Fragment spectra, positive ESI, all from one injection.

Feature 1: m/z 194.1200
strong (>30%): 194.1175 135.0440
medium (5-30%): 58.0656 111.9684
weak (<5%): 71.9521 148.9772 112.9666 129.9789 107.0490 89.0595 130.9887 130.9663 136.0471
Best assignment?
C11H16NO2+; most likely C11H15NO2 as [M+H]+. No structure assigned. Elutes at 6.2 min.
Candidates for C11H15NO2 [M+H]+, with the chance of each: 35% Butyl 4-aminobenzoate, CCCCOC(=O)c1ccc(N)cc1 | 4% pentyl pyridine-4-carboxylate, CCCCCOC(=O)c1ccncc1 | 61% something else
Annotated peaks: 58.0656 C3H8N+ (C8H8O2 lost) | 107.0490 C7H7O+ (C4H9NO lost) | 135.0440 C8H7O2+ (C3H9N lost) | 194.1175 precursor

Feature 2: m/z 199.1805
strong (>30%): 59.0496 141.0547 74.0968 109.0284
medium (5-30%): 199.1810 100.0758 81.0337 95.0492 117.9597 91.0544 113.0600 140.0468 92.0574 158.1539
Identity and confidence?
Tentatively 3-cyclohexyl-1,1-diethylurea, CCN(CC)C(=O)NC1CCCCC1 (C11H22N2O, [M+H]+). Class: Organic carbonic acids and derivatives. Elutes at 7.1 min.
Candidates for C11H22N2O [M+H]+, with the chance of each: 50% 3-cyclohexyl-1,1-diethylurea, CCN(CC)C(=O)NC1CCCCC1 | 50% something else
Annotated peaks: 59.0496 C3H7O+ (C8H16N2 lost) | 74.0968 C4H12N+ (C7H11NO lost) | 81.0337 C5H5O+ (C6H18N2 lost) | 91.0544 C7H7+ (C4H16N2O lost) | 95.0492 C6H7O+ (C5H16N2 lost) | 100.0758 C5H10NO+ (C6H13N lost) | 158.1539 C9H20NO+ (C2H3N lost) | 199.1810 precursor

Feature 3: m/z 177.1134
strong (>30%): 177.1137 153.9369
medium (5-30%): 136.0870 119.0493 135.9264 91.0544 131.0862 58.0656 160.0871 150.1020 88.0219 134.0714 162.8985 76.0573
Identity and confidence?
The ion is C9H13N4+. This ion alone may not settle the call. Elutes at 7.4 min.

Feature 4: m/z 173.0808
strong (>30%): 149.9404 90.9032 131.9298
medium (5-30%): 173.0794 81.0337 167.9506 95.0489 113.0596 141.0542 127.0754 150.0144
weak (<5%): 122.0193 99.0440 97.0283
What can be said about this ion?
Tentative composition C8H13O4+. Much of the strong signal is not assigned to this ion. Elutes at 6.6 min.

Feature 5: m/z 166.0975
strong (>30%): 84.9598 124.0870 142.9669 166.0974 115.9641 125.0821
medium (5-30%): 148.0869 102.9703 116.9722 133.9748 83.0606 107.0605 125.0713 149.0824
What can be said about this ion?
Tentative composition C8H12N3O+. Much of the strong signal is not assigned to this ion. Elutes at 7.4 min.

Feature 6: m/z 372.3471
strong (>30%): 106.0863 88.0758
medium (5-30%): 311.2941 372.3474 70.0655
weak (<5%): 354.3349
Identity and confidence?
[M+H]+ of C22H45NO3; probably N,N-bis(2-hydroxyethyl)octadecanamide, CCCCCCCCCCCCCCCCCC(=O)N(CCO)CCO or a near isomer. Elutes at 7.9 min.
Candidates for C22H45NO3 [M+H]+, with the chance of each: 77% N,N-bis(2-hydroxyethyl)octadecanamide, CCCCCCCCCCCCCCCCCC(=O)N(CCO)CCO | 23% something else
Annotated peaks: 70.0655 C4H8N+ | 88.0758 C4H10NO+ | 106.0863 C4H12NO2+ | 311.2941 C20H39O2+ (C2H7NO lost) | 372.3474 precursor

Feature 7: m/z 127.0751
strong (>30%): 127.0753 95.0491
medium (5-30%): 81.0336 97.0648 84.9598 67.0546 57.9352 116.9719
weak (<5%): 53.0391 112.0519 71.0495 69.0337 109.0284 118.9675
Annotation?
C7H11O2+; most likely C7H10O2 as [M+H]+. No structure assigned. Elutes at 6.2 min.
Annotated peaks: 53.0391 C4H5+ (C3H6O2 lost) | 67.0546 C5H7+ (C2H4O2 lost) | 69.0337 C4H5O+ (C3H6O lost) | 71.0495 C4H7O+ (C3H4O lost) | 81.0336 C5H5O+ (C2H6O lost) | 95.0491 C6H7O+ (CH4O lost) | 97.0648 C6H9O+ (CH2O lost) | 127.0753 precursor

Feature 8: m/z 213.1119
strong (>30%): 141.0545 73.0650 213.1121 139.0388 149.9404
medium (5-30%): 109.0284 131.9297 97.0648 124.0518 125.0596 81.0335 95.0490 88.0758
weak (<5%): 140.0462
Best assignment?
C11H17O4+; most likely C11H16O4 as [M+H]+. No structure assigned. Elutes at 6.2 min.
Annotated peaks: 73.0650 C4H9O+ (C7H8O3 lost) | 81.0335 C5H5O+ (C6H12O3 lost) | 95.0490 C6H7O+ (C5H10O3 lost) | 97.0648 C6H9O+ (C5H8O3 lost) | 109.0284 C6H5O2+ (C5H12O2 lost) | 124.0518 C7H8O2+• | 125.0596 C7H9O2+ (C4H8O2 lost) | 139.0388 C7H7O3+ (C4H10O lost) | 141.0545 C7H9O3+ (C4H8O lost) | 213.1121 precursor

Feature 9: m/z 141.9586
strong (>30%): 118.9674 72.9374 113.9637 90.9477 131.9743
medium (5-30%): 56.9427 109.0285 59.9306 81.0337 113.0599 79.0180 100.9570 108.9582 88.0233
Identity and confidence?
Reads as inorganic or metal-containing ion. Elutes at 6.8 min.

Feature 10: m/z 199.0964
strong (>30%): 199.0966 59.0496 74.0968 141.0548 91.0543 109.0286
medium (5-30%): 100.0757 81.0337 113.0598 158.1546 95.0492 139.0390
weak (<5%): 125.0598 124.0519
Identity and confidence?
C10H15O4+; most likely C10H14O4 as [M+H]+. No structure assigned. Elutes at 7.1 min.
Annotated peaks: 59.0496 C3H7O+ (C7H8O3 lost) | 81.0337 C5H5O+ (C5H10O3 lost) | 91.0543 C7H7+ (C3H8O4 lost) | 95.0492 C6H7O+ (C4H8O3 lost) | 109.0286 C6H5O2+ (C4H10O2 lost) | 113.0598 C6H9O2+ (C4H6O2 lost) | 125.0598 C7H9O2+ (C3H6O2 lost) | 139.0390 C7H7O3+ (C3H8O lost) | 141.0548 C7H9O3+ (C3H6O lost) | 199.0966 precursor

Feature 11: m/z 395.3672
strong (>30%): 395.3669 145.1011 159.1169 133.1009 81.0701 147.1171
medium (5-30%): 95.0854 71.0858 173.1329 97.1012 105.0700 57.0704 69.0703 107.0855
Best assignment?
C29H47+; most likely C29H50O2 as [M+H-2H2O]+. No structure assigned. Class: Steroids and steroid derivatives. Elutes at 7.6 min.
Annotated peaks: 57.0704 C4H9+ | 69.0703 C5H9+ | 71.0858 C5H11+ | 81.0701 C6H9+ | 95.0854 C7H11+ | 97.1012 C7H13+ | 105.0700 C8H9+ | 107.0855 C8H11+ | 133.1009 C10H13+ | 145.1011 C11H13+ | 147.1171 C11H15+ | 159.1169 C12H15+ | 173.1329 C13H17+ | 395.3669 precursor

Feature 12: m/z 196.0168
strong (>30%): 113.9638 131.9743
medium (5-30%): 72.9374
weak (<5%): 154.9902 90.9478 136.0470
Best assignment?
Reads as inorganic or metal-containing ion. Elutes at 6.9 min.

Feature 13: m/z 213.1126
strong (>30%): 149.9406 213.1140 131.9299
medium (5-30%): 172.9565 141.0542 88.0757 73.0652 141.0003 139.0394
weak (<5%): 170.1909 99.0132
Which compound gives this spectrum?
The ion is C11H17O4+. A better scan would help confirm this. Much of the strong signal is not assigned to this ion. Elutes at 7.7 min.

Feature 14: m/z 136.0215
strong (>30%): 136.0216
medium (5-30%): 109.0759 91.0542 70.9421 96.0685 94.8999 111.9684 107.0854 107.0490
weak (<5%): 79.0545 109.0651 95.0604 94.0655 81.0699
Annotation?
Formula: undetermined. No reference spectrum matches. Elutes at 6.5 min.

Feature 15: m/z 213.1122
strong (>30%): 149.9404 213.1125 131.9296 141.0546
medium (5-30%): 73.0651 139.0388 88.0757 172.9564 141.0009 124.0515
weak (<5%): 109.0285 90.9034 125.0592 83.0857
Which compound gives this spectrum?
The ion is C11H17O4+. A better scan would help confirm this. Much of the strong signal is not assigned to this ion. Elutes at 7.2 min.

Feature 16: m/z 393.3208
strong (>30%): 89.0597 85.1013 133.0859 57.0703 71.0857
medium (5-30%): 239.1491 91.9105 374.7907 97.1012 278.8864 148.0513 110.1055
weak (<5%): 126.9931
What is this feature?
[M+H]+ of C21H44O6; probably 2-[2-[2-[2-(2-undecoxyethoxy)ethoxy]ethoxy]ethoxy]ethanol, CCCCCCCCCCCOCCOCCOCCOCCOCCO or a near isomer. Elutes at 6.3 min.
Candidates for C21H44O6 [M+H]+, with the chance of each: 70% 2-[2-[2-[2-(2-undecoxyethoxy)ethoxy]ethoxy]ethoxy]ethanol, CCCCCCCCCCCOCCOCCOCCOCCOCCO | 30% something else
Annotated peaks: 57.0703 C4H9+ | 71.0857 C5H11+ | 85.1013 C6H13+ | 97.1012 C7H13+ | 239.1491 C10H23O6+ (C11H22 lost)

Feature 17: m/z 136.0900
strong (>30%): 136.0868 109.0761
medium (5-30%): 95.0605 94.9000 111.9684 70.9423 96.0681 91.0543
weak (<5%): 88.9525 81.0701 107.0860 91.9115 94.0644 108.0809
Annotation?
Fragments with one fitting formula: 107.0860 C8H11+, 91.0543 C7H7+, 81.0701 C6H9+. Formula: undetermined. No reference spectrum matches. Elutes at 7.1 min.

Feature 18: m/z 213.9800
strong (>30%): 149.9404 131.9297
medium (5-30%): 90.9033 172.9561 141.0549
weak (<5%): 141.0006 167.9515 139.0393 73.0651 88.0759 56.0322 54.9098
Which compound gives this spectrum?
Reads as inorganic or metal-containing ion. Elutes at 7.6 min.

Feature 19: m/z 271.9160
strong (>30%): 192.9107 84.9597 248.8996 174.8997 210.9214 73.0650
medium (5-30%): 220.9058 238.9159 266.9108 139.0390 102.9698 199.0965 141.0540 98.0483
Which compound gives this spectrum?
Reads as inorganic or metal-containing ion. Elutes at 6.2 min.

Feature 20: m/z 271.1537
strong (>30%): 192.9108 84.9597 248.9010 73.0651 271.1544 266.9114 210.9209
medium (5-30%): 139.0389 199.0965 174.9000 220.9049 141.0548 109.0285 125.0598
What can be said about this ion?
Tentative composition C14H23O5+. The call may need more than this one scan. Much of the strong signal is not assigned to this ion. Elutes at 6.3 min.

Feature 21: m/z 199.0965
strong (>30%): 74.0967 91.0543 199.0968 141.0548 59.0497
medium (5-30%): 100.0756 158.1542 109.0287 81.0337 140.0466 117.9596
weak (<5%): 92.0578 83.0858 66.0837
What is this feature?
C10H15O4+; most likely C10H14O4 as [M+H]+. No structure assigned. Elutes at 7.6 min.
Annotated peaks: 59.0497 C3H7O+ (C7H8O3 lost) | 81.0337 C5H5O+ (C5H10O3 lost) | 83.0858 C6H11+ (C4H4O4 lost) | 91.0543 C7H7+ (C3H8O4 lost) | 109.0287 C6H5O2+ (C4H10O2 lost) | 141.0548 C7H9O3+ (C3H6O lost) | 199.0968 precursor

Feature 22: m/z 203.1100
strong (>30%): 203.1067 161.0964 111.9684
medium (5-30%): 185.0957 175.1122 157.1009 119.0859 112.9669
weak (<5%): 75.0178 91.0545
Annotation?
Formula: undetermined. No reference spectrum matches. Elutes at 6.5 min.

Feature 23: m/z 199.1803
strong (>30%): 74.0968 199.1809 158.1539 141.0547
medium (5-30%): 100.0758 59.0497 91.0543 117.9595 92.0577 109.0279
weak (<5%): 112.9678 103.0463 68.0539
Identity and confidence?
Tentative composition C11H23N2O+. Elutes at 7.9 min.
Annotated peaks: 59.0497 C3H7O+ (C8H16N2 lost) | 74.0968 C4H12N+ (C7H11NO lost) | 91.0543 C7H7+ (C4H16N2O lost) | 100.0758 C5H10NO+ (C6H13N lost) | 158.1539 C9H20NO+ (C2H3N lost) | 199.1809 precursor

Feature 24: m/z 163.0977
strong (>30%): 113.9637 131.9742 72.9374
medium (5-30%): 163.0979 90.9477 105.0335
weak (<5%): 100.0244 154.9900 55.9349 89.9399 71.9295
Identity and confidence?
Tentative composition C8H11N4+. The call may need more than this one scan. Much of the strong signal is not assigned to this ion. Elutes at 6.6 min.

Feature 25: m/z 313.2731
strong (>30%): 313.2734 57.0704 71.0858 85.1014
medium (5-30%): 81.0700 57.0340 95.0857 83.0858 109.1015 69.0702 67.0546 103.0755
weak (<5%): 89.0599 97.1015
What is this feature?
Probably MG 16:0, C19H38O4, as [M+H-H2O]+. Elutes at 7.7 min.
Annotated peaks: 57.0340 C3H5O+ | 57.0704 C4H9+ | 67.0546 C5H7+ | 69.0702 C5H9+ | 71.0858 C5H11+ | 81.0700 C6H9+ | 83.0858 C6H11+ | 85.1014 C6H13+ | 95.0857 C7H11+ | 97.1015 C7H13+ | 103.0755 C5H11O2+ | 109.1015 C8H13+ | 313.2734 precursor

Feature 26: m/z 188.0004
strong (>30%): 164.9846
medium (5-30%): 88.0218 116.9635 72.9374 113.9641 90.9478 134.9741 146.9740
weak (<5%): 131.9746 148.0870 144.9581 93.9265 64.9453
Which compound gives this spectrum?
Reads as inorganic or metal-containing ion. Elutes at 7.8 min.

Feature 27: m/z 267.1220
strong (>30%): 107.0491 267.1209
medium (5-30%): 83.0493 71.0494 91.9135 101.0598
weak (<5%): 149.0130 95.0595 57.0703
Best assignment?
The ion is C14H19O5+. A better scan would help confirm this. Elutes at 7.9 min.
Annotated peaks: 71.0494 C4H7O+ (C10H12O4 lost) | 83.0493 C5H7O+ (C9H12O4 lost) | 101.0598 C5H9O2+ (C9H10O3 lost) | 107.0491 C7H7O+ (C7H12O4 lost) | 267.1209 precursor

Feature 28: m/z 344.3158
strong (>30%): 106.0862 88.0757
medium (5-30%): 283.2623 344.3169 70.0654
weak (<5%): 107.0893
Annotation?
[M+H]+ of C20H41NO3; probably N,N-bis(2-hydroxyethyl)hexadecanamide, CCCCCCCCCCCCCCCC(=O)N(CCO)CCO or a near isomer. Elutes at 7.1 min.
Candidates for C20H41NO3 [M+H]+, with the chance of each: 78% N,N-bis(2-hydroxyethyl)hexadecanamide, CCCCCCCCCCCCCCCC(=O)N(CCO)CCO | 22% something else
Annotated peaks: 70.0654 C4H8N+ | 88.0757 C4H10NO+ | 106.0862 C4H12NO2+ | 283.2623 C18H35O2+ (C2H7NO lost) | 344.3169 precursor

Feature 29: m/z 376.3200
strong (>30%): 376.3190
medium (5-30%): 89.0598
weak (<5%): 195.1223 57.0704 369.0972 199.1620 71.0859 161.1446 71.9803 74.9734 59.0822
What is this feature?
Tentative composition C24H42NO2+. A better scan would help confirm this. Elutes at 7.3 min.

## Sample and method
Organism or sample type: Homo sapiens
MS platform: Q Exactive
Material: saliva
Time: 19:00 h
Extract: 80% methanol
Study: SEED - Saliva Dataset
